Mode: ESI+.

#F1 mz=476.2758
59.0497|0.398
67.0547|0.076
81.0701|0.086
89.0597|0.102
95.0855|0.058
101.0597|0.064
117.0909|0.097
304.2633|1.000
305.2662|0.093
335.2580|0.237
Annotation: Tentatively GP-NAE 18:3, CCC=CCC=CCC=CCCCCCCCC(=O)NCCOP(=O)(O)OCC(O)CO or a related isomer (C23H42NO7P, [M+H]+). Eluted at 12.7 min. CE 30.
Possible structures for C23H42NO7P [M+H]+ (probability): 0.66 GP-NAE 18:3, CCC=CCC=CCC=CCCCCCCCC(=O)NCCOP(=O)(O)OCC(O)CO; 0.34 none of these
Assigned peaks: 335.2580 C21H35O3+; 304.2633 C20H34NO+; 117.0909 C6H13O2+; 101.0597 C5H9O2+; 95.0855 C7H11+; 89.0597 C4H9O2+; 81.0701 C6H9+; 67.0547 C5H7+; 59.0497 C3H7O+

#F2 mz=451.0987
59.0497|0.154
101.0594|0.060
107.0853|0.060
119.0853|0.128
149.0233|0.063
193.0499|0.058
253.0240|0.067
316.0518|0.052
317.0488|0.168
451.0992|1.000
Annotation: Ion C22H20NaO9+, likely [M+Na]+ of C22H20O9; structure open. This ion alone may not settle the call. Eluted at 12.7 min. CE 30.
Assigned peaks: 451.0992 C22H20NaO9+ (precursor); 193.0499 C10H9O4+; 149.0233 C8H5O3+; 119.0853 C9H11+; 107.0853 C8H11+; 101.0594 C5H9O2+; 59.0497 C3H7O+

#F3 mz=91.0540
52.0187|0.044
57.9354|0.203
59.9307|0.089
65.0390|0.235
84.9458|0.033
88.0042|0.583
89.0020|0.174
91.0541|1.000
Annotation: Best ion formula, uncertain: C7H7+. A better scan would help confirm this. Eluted at 12.7 min. CE 30.

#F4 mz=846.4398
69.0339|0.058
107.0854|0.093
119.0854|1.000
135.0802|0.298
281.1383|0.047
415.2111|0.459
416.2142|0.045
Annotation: Low-mass fragments fit 135.0802 C9H11O+, 119.0854 C9H11+, 107.0854 C8H11+, 69.0339 C4H5O+. No formula scored well. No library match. Eluted at 12.8 min. CE 30.

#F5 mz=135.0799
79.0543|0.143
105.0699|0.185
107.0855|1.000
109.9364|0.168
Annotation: Ion C9H11O+, likely [M+H]+ of C9H10O; structure open. Eluted at 12.8 min. CE 30.
Possible structures for C9H10O [M+H]+ (probability): 0.15 3,4-Dimethylbenzaldehyde, Cc1ccc(C=O)cc1C; 0.07 2,4-Dimethylbenzaldehyde, Cc1ccc(C=O)c(C)c1; 0.04 3,5-Dimethylbenzaldehyde, Cc1cc(C)cc(C=O)c1; 0.74 none of these
Assigned peaks: 107.0855 C8H11+ loss of CO; 105.0699 C8H9+ loss of CH2O; 79.0543 C6H7+ loss of C3H4O

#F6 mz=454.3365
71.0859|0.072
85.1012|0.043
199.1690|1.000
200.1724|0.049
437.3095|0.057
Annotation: [M+NH4]+ of C22H44O8, probably CCCCCCCCCC(=O)OCCOCCOCCOCCOCCOCCO. Eluted at 13.1 min. CE 30.
Possible structures for C22H44O8 [M+NH4]+ (probability): 0.76 CCCCCCCCCC(=O)OCCOCCOCCOCCOCCOCCO; 0.24 none of these
Assigned peaks: 437.3095 C22H45O8+ loss of NH3; 199.1690 C12H23O2+ from *CCOC(=O)CCCCCCCCC; 85.1012 C6H13+ from *CCCCCC; 71.0859 C5H11+ from *CCCCC

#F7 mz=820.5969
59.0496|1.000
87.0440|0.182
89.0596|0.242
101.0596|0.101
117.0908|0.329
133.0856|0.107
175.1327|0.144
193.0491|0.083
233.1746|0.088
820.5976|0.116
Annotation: Best ion formula, uncertain: C40H86NO15+. Eluted at 13.2 min. CE 30.
Possible structures for C40H82O15 [M+NH4]+ (probability): 0.32 COCC(O)COC(C)COC(C)COC(C)COC(C)COC(C)COC(C)COC(C)COC(C)COC(C)COC(C)COC(C)COC(C)CO; 0.68 none of these
Assigned peaks: 820.5976 C40H86NO15+ (precursor); 233.1746 C12H25O4+; 193.0491 C10H9O4+; 175.1327 C9H19O3+; 117.0908 C6H13O2+; 101.0596 C5H9O2+; 89.0596 C4H9O2+; 87.0440 C4H7O2+; 59.0496 C3H7O+

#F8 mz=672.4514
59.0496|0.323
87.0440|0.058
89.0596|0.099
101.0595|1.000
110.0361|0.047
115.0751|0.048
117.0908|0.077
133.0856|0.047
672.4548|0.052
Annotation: Tentative formulas, best first: C32H66NO13+ (score 0.88, explains 97%). If right, neutral C32H62O13, [M+NH4]+. If C32H66NO13+: assigned ions: 117.0908 C6H13O2+, 115.0751 C6H11O2+, 101.0595 C5H9O2+, 89.0596 C4H9O2+, 87.0440 C4H7O2+, 59.0496 C3H7O+. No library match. Eluted at 13.3 min. CE 30.

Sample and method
MS platform: Thermo Scientific Q Exactive Plus
MassIVE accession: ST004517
